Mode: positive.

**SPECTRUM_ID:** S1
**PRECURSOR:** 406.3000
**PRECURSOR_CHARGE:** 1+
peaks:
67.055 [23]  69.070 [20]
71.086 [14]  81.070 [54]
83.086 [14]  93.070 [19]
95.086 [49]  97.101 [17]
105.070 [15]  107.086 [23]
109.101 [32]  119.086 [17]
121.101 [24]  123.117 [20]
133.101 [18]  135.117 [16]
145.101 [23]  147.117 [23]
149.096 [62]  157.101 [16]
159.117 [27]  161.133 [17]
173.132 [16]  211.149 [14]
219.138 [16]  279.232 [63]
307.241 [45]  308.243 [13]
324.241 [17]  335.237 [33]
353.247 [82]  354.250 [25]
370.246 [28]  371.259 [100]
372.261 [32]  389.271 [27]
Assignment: Small ions: 161.133 C12H17+, 159.117 C12H15+, 157.101 C12H13+, 147.117 C11H15+, 145.101 C11H13+, 135.117 C10H15+, 133.101 C10H13+, 123.117 C9H15+, 119.086 C9H11+, 109.101 C8H13+, 107.086 C8H11+, 105.070 C8H9+, 97.101 C7H13+, 95.086 C7H11+, 93.070 C7H9+, 83.086 C6H11+, 81.070 C6H9+, 71.086 C5H11+, 69.070 C5H9+, 67.055 C5H7+. tR 278 s.

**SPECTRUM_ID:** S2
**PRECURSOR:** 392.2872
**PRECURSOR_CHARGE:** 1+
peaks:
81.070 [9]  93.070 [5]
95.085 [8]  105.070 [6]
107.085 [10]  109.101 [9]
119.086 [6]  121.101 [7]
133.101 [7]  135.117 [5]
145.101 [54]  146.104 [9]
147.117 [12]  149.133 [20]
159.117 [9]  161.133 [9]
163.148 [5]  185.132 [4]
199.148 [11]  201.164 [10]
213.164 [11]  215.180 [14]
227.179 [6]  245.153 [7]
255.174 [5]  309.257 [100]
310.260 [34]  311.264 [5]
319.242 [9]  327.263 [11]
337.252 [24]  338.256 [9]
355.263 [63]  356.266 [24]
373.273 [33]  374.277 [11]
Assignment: [M+H]+ of C24H38O4; probably 12-Ketolithocholic acid, CC(CCC(=O)O)C1CCC2C3CCC4CC(O)CCC4(C)C3CC(=O)C12C or a near isomer. Likely class: Steroids and steroid derivatives. What was isolated is the M+1 isotope of that ion. tR 286 s.

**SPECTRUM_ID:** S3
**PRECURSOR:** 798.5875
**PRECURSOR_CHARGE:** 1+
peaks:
145.101 [14][C11H13+]  149.132 [6][C11H17+]
215.180 [5][C16H23+]  245.154 [4]
309.257 [71][C23H33+]  310.260 [15]
319.242 [5][C24H31+]  337.252 [20][C24H33O+]
338.255 [4]  355.263 [65][C24H35O2+]
356.267 [13]  373.274 [87][C24H37O3+]
374.277 [19]  391.284 [100][C24H39O4+]
392.288 [23]
Assignment: [2M+NH4]+ of C24H38O4; probably 12-Ketolithocholic acid, CC(CCC(=O)O)C1CCC2C3CCC4CC(O)CCC4(C)C3CC(=O)C12C or a near isomer. Likely class: Steroids and steroid derivatives. This ion alone may not settle the call. tR 284 s.

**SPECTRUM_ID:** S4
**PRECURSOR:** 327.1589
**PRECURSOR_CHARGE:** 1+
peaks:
67.054 [16][C5H7+]  69.070 [16][C5H9+]
79.054 [10][C6H7+]  81.070 [29][C6H9+]
83.086 [13][C6H11+]  91.054 [10][C7H7+]
93.070 [17][C7H9+]  95.086 [26][C7H11+]
98.984 [37]  99.080 [10][C6H11O+]
105.070 [12][C8H9+]  107.086 [17][C8H11+]
109.101 [20][C8H13+]  119.086 [14][C9H11+]
121.101 [18]  133.101 [15][C10H13+]
135.117 [12][C10H15+]  147.117 [16][C11H15+]
159.080 [9][C11H11O+]  161.132 [12][C12H17+]
215.180 [10]  216.183 [18]
239.106 [23][C16H15O2+ (C4H8O2 lost)]  243.137 [9][C16H19O2+ (C4H4O2 lost)]
261.148 [86][C16H21O3+ (C4H2O lost)]  262.151 [23]
275.201 [9]  281.153 [51][C19H21O2+ (CH2O2 lost)]
282.156 [10]  283.169 [13][C19H23O2+ (CO2 lost)]
291.195 [14]  299.164 [100][C19H23O3+ (CO lost)]
300.167 [22]  309.257 [11]
311.202 [16]  327.158 [56][precursor]
Assignment: Best ion formula, uncertain: C20H23O4+. tR 282 s.

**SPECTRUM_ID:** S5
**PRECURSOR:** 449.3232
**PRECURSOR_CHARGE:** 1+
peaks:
81.070 [10][C6H9+]  95.086 [11][C7H11+]
97.101 [28][C7H13+]  105.070 [8][C8H9+]
107.085 [12][C8H11+]  109.101 [14][C8H13+]
119.085 [8][C9H11+]  125.096 [10][C8H13O+]
133.101 [8][C10H13+]  143.107 [12][C8H15O2+]
145.101 [22][C11H13+]  147.117 [39][C11H15+]
157.101 [11][C12H13+]  159.117 [15][C12H15+]
161.133 [9][C12H17+]  165.127 [9][C11H17O+]
197.132 [13][C15H17+]  199.148 [8][C15H19+]
211.148 [10][C16H19+]  213.164 [22][C16H21+]
225.164 [9][C17H21+]  231.174 [10][C16H23O+]
233.154 [10][C15H21O2+]  253.195 [24]
307.242 [8]  325.252 [72]
326.255 [22]  335.237 [9][C24H31O+]
353.248 [21][C24H33O2+ (C3H12O3 lost)]  371.258 [100][C24H35O3+ (C3H10O2 lost)]
372.261 [34]  389.268 [16][C24H37O4+ (C3H8O lost)]
395.294 [94][C27H39O2+ (3 H2O lost)]  396.298 [31]
413.305 [90][C27H41O3+ (2 H2O lost)]  414.308 [31]
Assignment: C27H45O5+; most likely C27H44O5 as [M+H]+. No structure assigned. Likely class: Steroids and steroid derivatives. tR 288 s.

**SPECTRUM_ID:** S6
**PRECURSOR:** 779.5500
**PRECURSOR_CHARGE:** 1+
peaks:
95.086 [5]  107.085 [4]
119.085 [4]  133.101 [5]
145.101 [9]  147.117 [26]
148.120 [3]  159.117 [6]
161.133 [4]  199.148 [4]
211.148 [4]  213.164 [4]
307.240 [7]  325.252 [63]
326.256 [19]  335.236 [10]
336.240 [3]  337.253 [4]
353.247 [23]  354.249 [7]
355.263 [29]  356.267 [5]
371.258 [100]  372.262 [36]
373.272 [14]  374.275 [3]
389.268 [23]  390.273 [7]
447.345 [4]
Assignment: Small ions: 159.117 C12H15+, 147.117 C11H15+, 145.101 C11H13+. tR 291 s.

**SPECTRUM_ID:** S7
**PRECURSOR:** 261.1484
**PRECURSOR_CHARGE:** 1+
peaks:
67.055 [8][C5H7+]  69.070 [8][C5H9+]
81.070 [17][C6H9+]  93.070 [8][C7H9+]
95.086 [19][C7H11+]  99.044 [8][C5H7O2+]
105.070 [12][C8H9+]  107.086 [12][C8H11+]
109.101 [17][C8H13+]  119.086 [22][C9H11+]
121.065 [9][C8H9O+]  121.101 [11]
123.080 [9][C8H11O+]  133.101 [16][C10H13+]
135.080 [8][C9H11O+]  135.117 [12][C10H15+]
137.060 [9][C8H9O2+]  145.101 [8][C11H13+]
147.080 [14][C10H11O+]  147.117 [14][C11H15+]
159.117 [8][C12H15+]  161.132 [11][C12H17+]
173.133 [9][C13H17+ (C3H4O3 lost)]  183.117 [9][C14H15+ (C2H6O3 lost)]
184.094 [9]  197.133 [8][C15H17+ (CH2O2 + H2O lost)]
201.127 [38][C14H17O+ (C2H4O2 lost)]  215.143 [23][C15H19O+ (CH2O2 lost)]
215.179 [9]  216.127 [13]
225.132 [71]  227.129 [8]
237.142 [14]  243.138 [24][C16H19O2+ (H2O lost)]
243.174 [8]  261.148 [100][precursor]
Assignment: C16H21O3+; most likely C16H20O3 as [M+H]+. No structure assigned. tR 281 s.

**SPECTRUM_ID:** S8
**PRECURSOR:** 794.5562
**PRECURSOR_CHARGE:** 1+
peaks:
145.101 [4][C11H13+]  147.117 [12][C11H15+]
165.127 [3]  307.241 [5][C23H31+]
325.252 [49][C23H33O+]  326.255 [10]
335.237 [6][C24H31O+]  353.248 [16][C24H33O2+]
354.251 [4]  371.258 [100][C24H35O3+]
372.261 [22]  389.269 [70][C24H37O4+]
390.272 [15]  406.295 [14][C24H40NO4+]
407.298 [3]
Assignment: [2M+NH4]+ of C24H36O4; best candidate, uncertain: 3,12-Diketocholanic acid, CC(CCC(=O)O)C1CCC2C3CCC4CC(=O)CCC4(C)C3CC(=O)C12C. Likely class: Steroids and steroid derivatives. This ion alone may not settle the call. tR 288 s.

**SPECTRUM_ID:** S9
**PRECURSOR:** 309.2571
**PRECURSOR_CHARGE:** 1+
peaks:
67.055 [1]  81.070 [4][C6H9+]
83.086 [2][C6H11+]  93.070 [3][C7H9+]
95.086 [4][C7H11+]  105.070 [3][C8H9+]
107.086 [5][C8H11+]  109.101 [3][C8H13+]
119.085 [2][C9H11+]  121.101 [3]
133.101 [2][C10H13+]  135.117 [2][C10H15+]
145.101 [47][C11H13+]  146.105 [5]
147.117 [7][C11H15+]  149.133 [17][C11H17+]
150.136 [2]  157.101 [2]
159.117 [5][C12H15+]  161.133 [6][C12H17+]
163.148 [2]  173.132 [2][C13H17+]
185.133 [2]  187.148 [2][C14H19+]
199.148 [8][C15H19+]  200.151 [1]
201.164 [9][C15H21+]  213.164 [7][C16H21+ (C7H12 lost)]
214.168 [1]  215.180 [8][C16H23+ (C7H10 lost)]
227.180 [7][C17H23+ (C6H10 lost)]  309.257 [100][precursor]
Assignment: Best ion formula, uncertain: C23H33+. May be an in-source fragment. tR 284 s.

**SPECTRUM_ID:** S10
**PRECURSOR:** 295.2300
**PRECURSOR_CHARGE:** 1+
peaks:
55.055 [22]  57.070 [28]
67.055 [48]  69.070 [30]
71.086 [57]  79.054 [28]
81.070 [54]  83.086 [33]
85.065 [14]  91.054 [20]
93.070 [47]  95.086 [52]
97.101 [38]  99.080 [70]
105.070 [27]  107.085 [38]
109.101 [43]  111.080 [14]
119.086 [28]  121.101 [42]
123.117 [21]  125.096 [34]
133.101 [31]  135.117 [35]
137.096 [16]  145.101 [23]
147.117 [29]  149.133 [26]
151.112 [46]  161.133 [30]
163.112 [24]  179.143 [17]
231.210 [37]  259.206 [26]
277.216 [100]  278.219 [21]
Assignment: Small ions: 95.086 C7H11+, 93.070 C7H9+, 91.054 C7H7+, 83.086 C6H11+, 81.070 C6H9+, 79.054 C6H7+, 71.086 C5H11+, 69.070 C5H9+, 67.055 C5H7+, 57.070 C4H9+, 55.055 C4H7+. Commonly read as 91.054 (benzyl or tropylium), though other structures fit. tR 280 s.

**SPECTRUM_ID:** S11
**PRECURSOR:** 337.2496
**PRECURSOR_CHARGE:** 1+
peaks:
67.055 [10][C5H7+]  81.070 [23][C6H9+]
83.086 [11][C6H11+]  93.070 [19][C7H9+]
95.086 [32][C7H11+]  105.070 [13][C8H9+]
107.086 [24][C8H11+]  109.101 [20][C8H13+]
119.085 [13][C9H11+]  121.101 [18]
123.117 [10][C9H15+]  131.086 [11][C10H11+]
133.101 [18][C10H13+]  135.117 [17][C10H15+]
145.101 [13][C11H13+]  147.117 [15][C11H15+]
149.096 [14][C10H13O+]  149.132 [13][C11H17+]
157.101 [10][C12H13+]  159.117 [19][C12H15+]
161.133 [17][C12H17+]  171.117 [11][C13H15+]
173.133 [12][C13H17+]  175.112 [10][C12H15O+]
187.148 [10][C14H19+]  189.127 [12][C13H17O+]
199.148 [9][C15H19+]  213.164 [11][C16H21+]
227.107 [17]  261.148 [34]
272.209 [25]  279.211 [17]
290.219 [11]  301.215 [11]
319.237 [20]  337.248 [100][precursor]
Assignment: Best ion formula, uncertain: C22H34NaO+. May be an in-source fragment. tR 278 s.

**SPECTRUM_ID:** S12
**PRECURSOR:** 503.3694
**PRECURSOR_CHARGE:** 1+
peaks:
67.054 [4][C5H7+]  69.070 [5][C5H9+]
71.086 [4][C5H11+]  81.070 [10][C6H9+]
83.086 [4][C6H11+]  93.070 [8][C7H9+]
95.086 [10][C7H11+]  99.080 [4][C6H11O+]
105.070 [4][C8H9+]  107.086 [10][C8H11+]
109.101 [10][C8H13+]  119.086 [5][C9H11+]
121.101 [8]  125.096 [6][C8H13O+]
133.101 [6][C10H13+]  135.080 [4][C9H11O+]
135.117 [5][C10H15+]  137.096 [3][C9H13O+]
145.101 [6][C11H13+]  147.117 [5][C11H15+]
149.096 [5][C10H13O+]  151.112 [4][C10H15O+]
153.091 [4][C9H13O2+]  159.117 [6][C12H15+]
161.133 [4][C12H17+]  165.091 [4][C10H13O2+]
171.117 [3][C13H15+]  187.112 [24][C13H15O+]
188.115 [4]  267.173 [5][C19H23O+]
269.189 [4][C19H25O+]  313.180 [5]
315.195 [8][C20H27O3+]  447.348 [4][C28H47O4+ (C3H4O lost)]
467.274 [6]  503.372 [100][precursor]
Assignment: Best ion formula, uncertain: C31H51O5+. This scan alone may not settle the call. tR 292 s.

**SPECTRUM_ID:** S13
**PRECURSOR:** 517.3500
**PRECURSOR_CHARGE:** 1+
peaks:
67.055 [5][C5H7+]  69.070 [5][C5H9+]
71.086 [3][C5H11+]  81.070 [9][C6H9+]
83.086 [5][C6H11+]  93.070 [5][C7H9+]
95.086 [9][C7H11+]  97.101 [4][C7H13+]
99.080 [4][C6H11O+]  105.070 [3][C8H9+]
107.085 [7][C8H11+]  109.101 [9][C8H13+]
119.085 [4][C9H11+]  121.101 [6]
123.081 [3][C8H11O+]  125.096 [4][C8H13O+]
131.086 [3][C10H11+]  133.101 [5][C10H13+]
135.117 [4][C10H15+]  147.116 [5][C11H15+]
149.096 [5][C10H13O+]  151.076 [3][C9H11O2+]
153.091 [4][C9H13O2+]  159.117 [3][C12H15+]
161.132 [3][C12H17+]  187.112 [10][C13H15O+]
189.111 [5][C9H17O4+]  229.142 [4]
269.188 [3]  277.215 [4]
315.195 [6][C18H28NaO3+]  329.208 [4][C19H30NaO3+]
455.352 [5][C28H48NaO3+ (CH2O3 lost)]  499.342 [7][C29H48NaO5+ (H2O lost)]
500.346 [4][C29H49NaO5+•]  517.348 [100][precursor]
Assignment: Best ion formula, uncertain: C29H50NaO6+. This scan alone may not settle the call. tR 293 s.

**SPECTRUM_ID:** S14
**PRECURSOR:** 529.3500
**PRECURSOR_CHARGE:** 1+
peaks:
67.055 [4][C5H7+]  69.070 [4][C5H9+]
71.086 [4][C5H11+]  81.070 [7][C6H9+]
93.070 [5][C7H9+]  95.085 [8][C7H11+]
97.101 [4][C7H13+]  99.081 [4][C6H11O+]
105.070 [4][C8H9+]  107.049 [4][C7H7O+]
107.085 [5][C8H11+]  109.101 [8][C8H13+]
119.086 [4][C9H11+]  121.102 [5]
123.081 [4][C8H11O+]  125.096 [3][C8H13O+]
131.086 [4][C10H11+]  133.101 [5][C10H13+]
135.117 [5][C10H15+]  140.068 [30]
142.123 [3]  145.102 [4][C11H13+]
147.117 [3][C11H15+]  151.112 [3][C10H15O+]
153.092 [3]  159.149 [5]
165.092 [3][C10H13O2+]  345.243 [4][C22H33O3+]
355.188 [10][C20H28NaO4+]  361.238 [4][C22H33O4+]
377.233 [4][C22H33O5+]  447.348 [3][C28H47O4+ (C2H3NaO2 lost)]
493.331 [5]  511.343 [15][C30H48NaO5+ (H2O lost)]
512.347 [3]  529.352 [100][precursor]
Assignment: C30H50NaO6+; most likely C30H50O6 as [M+Na]+. No structure assigned. This scan alone may not settle the call. tR 277 s.

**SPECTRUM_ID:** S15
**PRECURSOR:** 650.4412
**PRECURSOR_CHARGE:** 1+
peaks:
189.127 [15][C13H17O+]  253.195 [10][C19H25+]
271.205 [39][C19H27O+]  272.208 [7]
299.200 [19][C20H27O2+]  300.203 [3]
317.210 [4]  334.237 [100][C20H32NO3+]
335.240 [21]
Assignment: Best ion formula, uncertain: C40H60NO6+. This ion alone may not settle the call. tR 277 s.

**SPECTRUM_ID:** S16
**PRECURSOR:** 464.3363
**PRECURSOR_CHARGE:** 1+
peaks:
81.070 [4][C6H9+]  93.070 [3]
95.086 [6][C7H11+]  97.101 [3]
107.085 [4][C8H11+]  109.101 [8][C8H13+]
130.050 [3]  149.096 [4][C10H13O+]
251.179 [5][C19H23+]  267.174 [4]
269.190 [3]  285.184 [3]
286.192 [6]  393.279 [14][C27H37O2+ (H9NO3 lost)]
394.282 [4]  411.289 [27][C27H39O3+ (2 H2O + NH3 lost)]
412.293 [9]  429.300 [100][C27H41O4+ (H2O + NH3 lost)]
430.303 [32]
Assignment: C27H46NO5+; most likely C27H42O5 as [M+NH4]+. No structure assigned. Likely class: Steroids and steroid derivatives. tR 275 s.

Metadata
Organism or sample type: Rattus norvegicus
MS platform: Q Exactive
Sample: material: feces
Title: ONR RatStudy
Keywords: Sleep Deprivation
Repository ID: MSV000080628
